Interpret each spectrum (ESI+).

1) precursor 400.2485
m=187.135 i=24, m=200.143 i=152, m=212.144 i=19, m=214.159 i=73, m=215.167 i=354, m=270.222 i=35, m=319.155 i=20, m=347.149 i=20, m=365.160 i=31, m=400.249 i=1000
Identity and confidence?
Best ion formula, uncertain: C24H34NO4+. Confidence 0.90. tR 349 s.
Annotated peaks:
200.143 C14H18N+
212.144 C15H18N+ loss of C9H16O4
214.159 C15H20N+ loss of C9H14O4
215.167 C15H21N+•
270.222 C19H28N+ loss of C5H6O4
400.249 precursor

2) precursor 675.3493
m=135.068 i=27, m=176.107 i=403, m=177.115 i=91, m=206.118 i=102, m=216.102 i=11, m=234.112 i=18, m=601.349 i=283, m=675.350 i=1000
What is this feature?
Ranked ion formulas (unconfirmed): C35H51N2O11+ 0.27. Losses from the precursor: C2H2O3 to 601.349. tR 346 s.

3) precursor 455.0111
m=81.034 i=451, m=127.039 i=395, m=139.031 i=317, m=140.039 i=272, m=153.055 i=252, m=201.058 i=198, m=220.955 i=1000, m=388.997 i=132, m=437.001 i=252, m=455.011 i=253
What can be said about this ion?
Losses from the precursor: H2O to 437.001. Low-mass fragments fit 153.055 C8H9O3+, 127.039 C6H7O3+, 81.034 C5H5O+. tR 332 s.

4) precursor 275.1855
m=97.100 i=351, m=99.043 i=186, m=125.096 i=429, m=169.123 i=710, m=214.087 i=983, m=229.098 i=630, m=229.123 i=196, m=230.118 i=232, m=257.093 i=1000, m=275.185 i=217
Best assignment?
The ion is C14H27O5+. A better scan would help confirm this. Some main peaks are unassigned, so the spectrum may be mixed. tR 343 s.

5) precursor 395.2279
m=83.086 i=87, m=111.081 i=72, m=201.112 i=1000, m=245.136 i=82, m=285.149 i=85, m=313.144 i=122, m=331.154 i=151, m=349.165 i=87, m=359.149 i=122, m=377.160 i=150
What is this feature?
Best ion formula, uncertain: C18H35O9+. Another ion of the same compound would help confirm this. Confidence 0.79. tR 344 s.
Annotated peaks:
83.086 C6H11+
111.081 C7H11O+
201.112 C10H17O4+ loss of C8H18O5

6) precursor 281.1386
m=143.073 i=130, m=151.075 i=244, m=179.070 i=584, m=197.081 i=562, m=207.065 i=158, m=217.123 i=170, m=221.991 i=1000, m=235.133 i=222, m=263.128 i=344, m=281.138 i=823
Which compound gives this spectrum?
Ion C15H21O5+, likely [M+H]+ of C15H20O5; structure open. Confidence 0.87. tR 336 s.
Annotated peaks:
151.075 C9H11O2+ loss of C6H10O3
179.070 C10H11O3+ loss of C5H10O2
197.081 C10H13O4+ loss of C5H8O
207.065 C11H11O4+ loss of C4H10O
217.123 C14H17O2+ loss of CH2O2 + H2O
235.133 C14H19O3+ loss of CH2O2
263.128 C15H19O4+ loss of H2O
281.138 precursor

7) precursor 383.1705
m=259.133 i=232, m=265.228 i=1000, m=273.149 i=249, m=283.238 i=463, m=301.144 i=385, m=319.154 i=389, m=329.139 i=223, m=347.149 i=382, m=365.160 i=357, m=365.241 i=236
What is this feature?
Ion C19H27O8+, likely [M+H]+ of C19H26O8; structure open. Confidence 0.90. tR 325 s.
Annotated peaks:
259.133 C16H19O3+ loss of C3H8O5
273.149 C17H21O3+ loss of C2H6O5
301.144 C18H21O4+ loss of CH6O4
319.154 C18H23O5+ loss of CH2O2 + H2O
329.139 C19H21O5+ loss of 3 H2O
347.149 C19H23O6+ loss of 2 H2O
365.160 C19H25O7+ loss of H2O

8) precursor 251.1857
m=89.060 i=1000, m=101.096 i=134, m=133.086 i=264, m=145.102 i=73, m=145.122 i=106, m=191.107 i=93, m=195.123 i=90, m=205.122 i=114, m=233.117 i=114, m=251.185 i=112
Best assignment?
[M+H]+ of C12H26O5; best candidate, uncertain: Tetraethyleneglycol monobutyl ether, CCCCOCCOCCOCCOCCO. Confidence 0.65. tR 338 s.
Annotated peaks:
89.060 C4H9O2+ loss of C8H18O3
101.096 C6H13O+ loss of C6H14O4
133.086 C6H13O3+ loss of C6H14O2
145.122 C8H17O2+ loss of C4H10O3
195.123 C8H19O5+ loss of C4H8
251.185 precursor
Chance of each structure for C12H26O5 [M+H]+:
Tetraethyleneglycol monobutyl ether, CCCCOCCOCCOCCOCCO: 0.65
something else: 0.35

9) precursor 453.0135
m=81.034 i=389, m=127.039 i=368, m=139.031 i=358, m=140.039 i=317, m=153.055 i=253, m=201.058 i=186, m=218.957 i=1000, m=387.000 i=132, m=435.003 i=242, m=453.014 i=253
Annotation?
Losses from the precursor: H2O to 435.003. Low-mass fragments fit 153.055 C8H9O3+, 127.039 C6H7O3+, 81.034 C5H5O+. tR 333 s.

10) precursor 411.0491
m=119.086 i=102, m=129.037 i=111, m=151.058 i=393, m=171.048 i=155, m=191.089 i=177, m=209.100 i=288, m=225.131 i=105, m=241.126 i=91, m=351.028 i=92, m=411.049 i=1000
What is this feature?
Ranked ion formulas (unconfirmed): C16H20BrN4O2S+ 0.46. Losses from the precursor: C2H4O2 to 351.028. Low-mass fragments fit 119.086 C9H11+. tR 340 s.

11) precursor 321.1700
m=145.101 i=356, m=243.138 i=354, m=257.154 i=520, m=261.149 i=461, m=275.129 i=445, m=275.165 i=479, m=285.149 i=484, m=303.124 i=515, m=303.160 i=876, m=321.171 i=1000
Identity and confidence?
Ion C18H25O5+, likely [M+H]+ of C18H24O5; structure open. Confidence 0.89. tR 344 s.
Annotated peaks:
145.101 C11H13+ loss of C7H12O5
243.138 C16H19O2+ loss of C2H6O3
257.154 C17H21O2+ loss of CH2O2 + H2O
261.149 C16H21O3+ loss of C2H4O2
275.129 C16H19O4+ loss of C2H6O
275.165 C17H23O3+ loss of CH2O2
285.149 C18H21O3+ loss of 2 H2O
303.160 C18H23O4+ loss of H2O
321.171 precursor

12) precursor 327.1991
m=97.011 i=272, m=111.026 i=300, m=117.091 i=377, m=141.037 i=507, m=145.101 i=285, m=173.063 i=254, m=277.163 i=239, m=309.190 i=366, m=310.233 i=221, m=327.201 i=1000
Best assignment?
The ion is C18H31O3S+. A better scan would help confirm this. Confidence 0.93. tR 326 s.
Annotated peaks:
97.011 C5H5S+
111.026 C6H7S+
117.091 C6H13O2+
141.037 C7H9OS+ loss of C11H22O2
145.101 C11H13+ loss of C7H18O3S
173.063 C8H13O2S+ loss of C10H18O
277.163 C17H25OS+ loss of CH6O2
327.201 precursor

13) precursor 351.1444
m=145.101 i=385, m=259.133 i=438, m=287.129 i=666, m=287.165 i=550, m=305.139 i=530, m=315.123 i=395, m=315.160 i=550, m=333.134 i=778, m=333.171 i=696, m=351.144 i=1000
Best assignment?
Ion C18H23O7+, likely [M+H]+ of C18H22O7; structure open. Confidence 0.87. tR 339 s.
Annotated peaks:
145.101 C11H13+
259.133 C16H19O3+ loss of C2H4O4
287.129 C17H19O4+ loss of CH2O2 + H2O
305.139 C17H21O5+ loss of CH2O2
315.123 C18H19O5+ loss of 2 H2O
333.134 C18H21O6+ loss of H2O
351.144 precursor

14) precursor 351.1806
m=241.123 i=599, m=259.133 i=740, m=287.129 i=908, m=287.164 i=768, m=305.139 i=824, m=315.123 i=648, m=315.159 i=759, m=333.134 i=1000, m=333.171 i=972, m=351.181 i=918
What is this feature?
Ion C19H27O6+, likely [M+H]+ of C19H26O6; structure open. Confidence 0.89. tR 342 s.
Annotated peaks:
241.123 C16H17O2+ loss of C3H10O4
259.133 C16H19O3+ loss of C3H8O3
287.129 C17H19O4+ loss of C2H8O2
287.164 C18H23O3+ loss of CH2O2 + H2O
305.139 C17H21O5+ loss of C2H6O
315.159 C19H23O4+ loss of 2 H2O
333.171 C19H25O5+ loss of H2O
351.181 precursor

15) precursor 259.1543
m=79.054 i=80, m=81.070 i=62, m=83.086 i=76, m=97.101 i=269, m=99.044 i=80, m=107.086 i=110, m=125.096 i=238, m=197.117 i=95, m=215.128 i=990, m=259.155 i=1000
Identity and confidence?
Tentatively 1,4,7-trioxacyclohexadecane-8,16-dione, O=C1CCCCCCCC(=O)OCCOCCO1 or a related isomer (C13H22O5, [M+H]+). Confidence 0.51. tR 348 s.
Annotated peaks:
79.054 C6H7+ loss of C7H16O5
81.070 C6H9+ loss of C7H14O5
83.086 C6H11+ loss of C7H12O5
97.101 C7H13+ loss of C6H10O5
99.044 C5H7O2+ loss of C8H16O3
107.086 C8H11+ loss of C5H12O5
125.096 C8H13O+ loss of C5H10O4
197.117 C11H17O3+ loss of C2H6O2
215.128 C11H19O4+ loss of C2H4O
259.155 precursor
Chance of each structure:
1,4,7-trioxacyclohexadecane-8,16-dione, O=C1CCCCCCCC(=O)OCCOCCO1 as [M+H]+: 0.38
9-[2-(2-hydroxyethoxy)ethoxy]-9-oxononanoic acid, O=C(O)CCCCCCCC(=O)OCCOCCO as [M+H-H2O]+: 0.05
bis(2-hydroxyethyl) nonanedioate, O=C(CCCCCCCC(=O)OCCO)OCCO as [M+H-H2O]+: 0.04
something else: 0.53

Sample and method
Source given for the study: environmental samples
MS platform: Q Exactive
Preparation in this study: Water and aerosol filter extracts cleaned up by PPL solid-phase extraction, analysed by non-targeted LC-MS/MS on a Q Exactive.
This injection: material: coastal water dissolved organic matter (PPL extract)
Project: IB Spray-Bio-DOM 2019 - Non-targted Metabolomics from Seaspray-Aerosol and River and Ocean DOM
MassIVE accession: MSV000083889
